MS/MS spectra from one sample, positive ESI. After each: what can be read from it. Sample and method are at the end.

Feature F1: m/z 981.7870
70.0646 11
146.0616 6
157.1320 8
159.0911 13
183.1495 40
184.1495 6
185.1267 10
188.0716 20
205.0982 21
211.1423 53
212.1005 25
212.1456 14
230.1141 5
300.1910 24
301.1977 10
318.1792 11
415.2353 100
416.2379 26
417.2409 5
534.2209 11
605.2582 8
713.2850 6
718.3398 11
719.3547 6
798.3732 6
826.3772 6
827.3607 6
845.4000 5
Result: Fragments with one fitting formula: 159.0911 C10H11N2+, 70.0646 C4H8N+. Elutes at 4.6 min.

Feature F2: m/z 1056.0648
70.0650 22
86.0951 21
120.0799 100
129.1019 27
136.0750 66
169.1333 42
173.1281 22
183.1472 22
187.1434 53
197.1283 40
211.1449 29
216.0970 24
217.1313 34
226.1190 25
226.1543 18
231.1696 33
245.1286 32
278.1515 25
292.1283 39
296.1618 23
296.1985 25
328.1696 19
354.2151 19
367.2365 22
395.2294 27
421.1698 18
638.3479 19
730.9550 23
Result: Fragments with one fitting formula: 169.1333 C9H17N2O+, 136.0750 C8H10NO+, 129.1019 C6H13N2O+, 120.0799 C8H10N+, 70.0650 C4H8N+. Possible markers: 136.0750 (tyrosine immonium), 120.0799 (phenylalanine immonium), 70.0650 (proline immonium). Elutes at 5.2 min.

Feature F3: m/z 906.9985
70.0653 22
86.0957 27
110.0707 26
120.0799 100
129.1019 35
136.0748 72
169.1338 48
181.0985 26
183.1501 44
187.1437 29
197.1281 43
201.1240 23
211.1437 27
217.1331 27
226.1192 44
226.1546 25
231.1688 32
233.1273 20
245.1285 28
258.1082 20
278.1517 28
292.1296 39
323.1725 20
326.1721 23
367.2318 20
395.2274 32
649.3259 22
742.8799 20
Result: Fragments with one fitting formula: 136.0748 C8H10NO+, 129.1019 C6H13N2O+, 120.0799 C8H10N+, 110.0707 C5H8N3+, 86.0957 C5H12N+, 70.0653 C4H8N+. Possible markers: 136.0748 (tyrosine immonium), 120.0799 (phenylalanine immonium), 110.0707 (histidine immonium). Elutes at 5.2 min.

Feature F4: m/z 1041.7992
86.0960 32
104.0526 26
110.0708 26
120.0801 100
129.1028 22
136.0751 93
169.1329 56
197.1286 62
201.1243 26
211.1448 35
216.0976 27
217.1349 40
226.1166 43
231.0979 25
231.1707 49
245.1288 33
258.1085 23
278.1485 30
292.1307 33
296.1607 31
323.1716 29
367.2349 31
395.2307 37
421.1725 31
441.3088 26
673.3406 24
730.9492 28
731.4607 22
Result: Fragments with one fitting formula: 169.1329 C9H17N2O+, 136.0751 C8H10NO+, 120.0801 C8H10N+, 110.0708 C5H8N3+, 86.0960 C5H12N+. Possible markers: 136.0751 (tyrosine immonium), 120.0801 (phenylalanine immonium), 110.0708 (histidine immonium). Elutes at 5.2 min.

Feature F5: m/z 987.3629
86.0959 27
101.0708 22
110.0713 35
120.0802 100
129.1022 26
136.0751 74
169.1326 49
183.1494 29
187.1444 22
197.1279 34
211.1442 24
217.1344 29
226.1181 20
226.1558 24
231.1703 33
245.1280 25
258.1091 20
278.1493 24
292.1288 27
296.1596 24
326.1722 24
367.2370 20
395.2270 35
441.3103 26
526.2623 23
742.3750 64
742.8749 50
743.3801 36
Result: Fragments with one fitting formula: 169.1326 C9H17N2O+, 136.0751 C8H10NO+, 129.1022 C6H13N2O+, 120.0802 C8H10N+, 101.0708 C4H9N2O+, 86.0959 C5H12N+. Possible markers: 136.0751 (tyrosine immonium), 120.0802 (phenylalanine immonium), 86.0959 (leucine or isoleucine immonium). Elutes at 5.3 min.

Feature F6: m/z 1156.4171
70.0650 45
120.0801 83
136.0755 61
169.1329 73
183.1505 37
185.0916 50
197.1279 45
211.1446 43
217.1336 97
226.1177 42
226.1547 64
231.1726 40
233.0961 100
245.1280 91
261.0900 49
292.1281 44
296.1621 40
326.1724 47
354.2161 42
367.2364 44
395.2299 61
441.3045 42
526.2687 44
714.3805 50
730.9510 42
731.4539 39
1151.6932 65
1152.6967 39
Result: Fragments with one fitting formula: 169.1329 C9H17N2O+, 136.0755 C8H10NO+, 120.0801 C8H10N+, 70.0650 C4H8N+. Possible markers: 136.0755 (tyrosine immonium), 120.0801 (phenylalanine immonium), 70.0650 (proline immonium). Elutes at 5.4 min.

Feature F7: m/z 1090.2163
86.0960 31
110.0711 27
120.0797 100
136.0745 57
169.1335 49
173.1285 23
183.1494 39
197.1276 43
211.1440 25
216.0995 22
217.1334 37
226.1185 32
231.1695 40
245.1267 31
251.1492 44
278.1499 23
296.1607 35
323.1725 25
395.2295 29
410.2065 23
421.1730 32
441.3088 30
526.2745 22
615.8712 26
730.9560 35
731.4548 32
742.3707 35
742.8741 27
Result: Fragments with one fitting formula: 120.0797 C8H10N+, 86.0960 C5H12N+. Possible markers: 120.0797 (phenylalanine immonium), 86.0960 (leucine or isoleucine immonium). Elutes at 5.3 min.

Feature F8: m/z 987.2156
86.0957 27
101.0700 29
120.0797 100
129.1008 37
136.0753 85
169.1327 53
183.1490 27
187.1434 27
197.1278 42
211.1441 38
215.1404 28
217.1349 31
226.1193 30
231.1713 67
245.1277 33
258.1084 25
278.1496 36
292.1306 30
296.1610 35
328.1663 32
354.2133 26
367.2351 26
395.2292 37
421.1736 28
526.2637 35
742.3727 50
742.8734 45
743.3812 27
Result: Fragments with one fitting formula: 169.1327 C9H17N2O+, 136.0753 C8H10NO+, 120.0797 C8H10N+, 101.0700 C4H9N2O+, 86.0957 C5H12N+. Possible markers: 136.0753 (tyrosine immonium), 120.0797 (phenylalanine immonium), 86.0957 (leucine or isoleucine immonium). Elutes at 5.4 min.

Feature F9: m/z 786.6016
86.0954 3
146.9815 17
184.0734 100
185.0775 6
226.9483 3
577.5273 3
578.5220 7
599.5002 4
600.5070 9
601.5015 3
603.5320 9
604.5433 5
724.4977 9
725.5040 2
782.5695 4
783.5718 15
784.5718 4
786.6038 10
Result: Ion formula C44H85NO8P+; adduct and structure open. Elutes at 13.1 min.

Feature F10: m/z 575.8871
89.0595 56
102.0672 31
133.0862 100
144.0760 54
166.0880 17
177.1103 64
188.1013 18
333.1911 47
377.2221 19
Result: Fragments with one fitting formula: 144.0760 C5H10N3O2+, 89.0595 C4H9O2+. Possible markers: 89.0595 (polyethylene glycol unit). Elutes at 7.6 min.

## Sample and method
Source given for the study: food metagenome
MS platform: maXis
Study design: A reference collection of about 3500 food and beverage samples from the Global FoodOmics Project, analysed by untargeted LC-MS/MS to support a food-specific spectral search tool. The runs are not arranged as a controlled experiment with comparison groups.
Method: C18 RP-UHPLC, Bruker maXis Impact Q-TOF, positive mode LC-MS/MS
Material: food and beverage
Extract: ethanol
Title: Global Foodomics dataset 3500
